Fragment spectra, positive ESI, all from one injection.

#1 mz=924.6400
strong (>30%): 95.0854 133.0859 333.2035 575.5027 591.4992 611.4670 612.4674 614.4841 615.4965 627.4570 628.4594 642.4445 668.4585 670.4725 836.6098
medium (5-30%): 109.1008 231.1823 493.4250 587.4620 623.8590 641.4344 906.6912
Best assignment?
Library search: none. No confident formula. Fragments with one fitting formula: 109.1008 C8H13+, 95.0854 C7H11+. The spectrum may be mixed. RT = 7.3 min Collision energy 35.

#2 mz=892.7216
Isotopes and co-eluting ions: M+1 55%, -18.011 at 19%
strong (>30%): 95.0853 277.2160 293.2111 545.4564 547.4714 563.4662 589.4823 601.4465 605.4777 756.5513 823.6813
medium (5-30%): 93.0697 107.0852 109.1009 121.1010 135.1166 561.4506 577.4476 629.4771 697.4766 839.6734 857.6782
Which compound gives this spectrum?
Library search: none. No confident formula. Fragments with one fitting formula: 135.1166 C10H15+, 121.1010 C9H13+, 109.1009 C8H13+, 107.0852 C8H11+, 95.0853 C7H11+, 93.0697 C7H9+. RT = 7.4 min Collision energy 35.

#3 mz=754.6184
strong (>30%): 89.0595 133.0857 439.3420 [C26H47O5+] 463.3428 481.3522 [C28H49O6+] 483.3326 [C27H47O7+] 549.4879 [C35H65O4+] 575.5012 [C37H67O4+ (C7H17NO4 lost)]
medium (5-30%): 87.0439 [C4H7O2+] 95.0854 [C7H11+] 97.1011 [C7H13+] 109.1011 [C8H13+] 177.1120 221.1381 313.2737 [C19H37O3+] 369.3520 [C27H45+] 412.1281 467.3734 [C28H51O5+] 481.3158 521.4576 [C33H61O4+] 593.5145 [C37H69O5+ (C7H15NO3 lost)] 651.2512
Best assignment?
Tentative composition C44H84NO8+. A better scan would help confirm this. The spectrum may be mixed. RT = 7.3 min Collision energy 35.

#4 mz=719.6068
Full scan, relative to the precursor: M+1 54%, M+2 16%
strong (>30%): 184.0745 [C12H10NO+]
medium (5-30%): 86.0969 [C5H12N+] 125.0006 [C2H6O4P+]
weak (<5%): 719.6104 [C40H84N2O6P+ precursor]
What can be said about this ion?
Ion C40H84N2O6P+, likely [M+H]+ of C40H83N2O6P; structure open. Class: Sphingolipids. RT = 7.3 min Collision energy 35.

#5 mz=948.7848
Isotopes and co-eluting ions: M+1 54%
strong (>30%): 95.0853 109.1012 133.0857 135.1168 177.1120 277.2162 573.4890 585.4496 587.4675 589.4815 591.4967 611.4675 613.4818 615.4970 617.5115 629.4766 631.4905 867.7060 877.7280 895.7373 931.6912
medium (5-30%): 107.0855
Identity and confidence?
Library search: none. No confident formula. Fragments with one fitting formula: 135.1168 C10H15+, 109.1012 C8H13+, 107.0855 C8H11+, 95.0853 C7H11+. RT = 7.3 min Collision energy 35.

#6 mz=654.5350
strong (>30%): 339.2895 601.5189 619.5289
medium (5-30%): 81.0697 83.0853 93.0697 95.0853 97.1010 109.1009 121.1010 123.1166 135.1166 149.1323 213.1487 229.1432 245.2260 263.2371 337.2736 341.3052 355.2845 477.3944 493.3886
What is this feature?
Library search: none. No confident formula. Fragments with one fitting formula: 149.1323 C11H17+, 135.1166 C10H15+, 123.1166 C9H15+, 121.1010 C9H13+, 109.1009 C8H13+, 97.1010 C7H13+, 95.0853 C7H11+, 93.0697 C7H9+, 83.0853 C6H11+, 81.0697 C6H9+. RT = 7.4 min Collision energy 35.

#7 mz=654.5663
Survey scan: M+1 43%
strong (>30%): 339.2896 [C21H39O3+] 601.5192 [C39H69O4+ (2 H2O + NH3 lost)] 619.5297 [C39H71O5+ (H2O + NH3 lost)]
medium (5-30%): 81.0697 [C6H9+] 83.0853 [C6H11+] 93.0697 [C7H9+] 95.0853 [C7H11+] 97.1010 [C7H13+] 107.0852 [C8H11+] 109.1009 [C8H13+] 121.1009 [C9H13+] 123.1166 [C9H15+] 135.1166 [C10H15+] 213.1482 [C12H21O3+] 229.1433 [C12H21O4+] 245.2262 [C18H29+] 263.2368 [C18H31O+] 337.2736 [C21H37O3+] 355.2845 [C21H39O4+] 477.3938 493.3892
weak (<5%): 79.0540 [C6H7+]
Identity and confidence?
Ion C39H76NO6+, likely [M+NH4]+ of C39H72O6; structure open. RT = 7.3 min Collision energy 35.

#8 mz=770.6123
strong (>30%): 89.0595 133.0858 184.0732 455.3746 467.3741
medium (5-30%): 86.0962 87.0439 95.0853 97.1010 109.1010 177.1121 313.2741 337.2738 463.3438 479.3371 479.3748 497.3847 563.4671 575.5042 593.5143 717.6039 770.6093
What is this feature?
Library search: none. No confident formula. Fragments with one fitting formula: 109.1010 C8H13+, 97.1010 C7H13+, 95.0853 C7H11+, 89.0595 C4H9O2+, 87.0439 C4H7O2+, 86.0962 C5H12N+. The spectrum may be mixed. RT = 7.3 min Collision energy 35.

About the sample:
Species: Homo sapiens
Mass spectrometer: Obitrap ID-X Tribrid
This injection: method: reversed-phase C18, positive ESI, lipidomics; material: tibial bone; time: 2-10 days (fresh, pre-placement); clinical group: deceased body donor; decomposition stage: Fresh
Data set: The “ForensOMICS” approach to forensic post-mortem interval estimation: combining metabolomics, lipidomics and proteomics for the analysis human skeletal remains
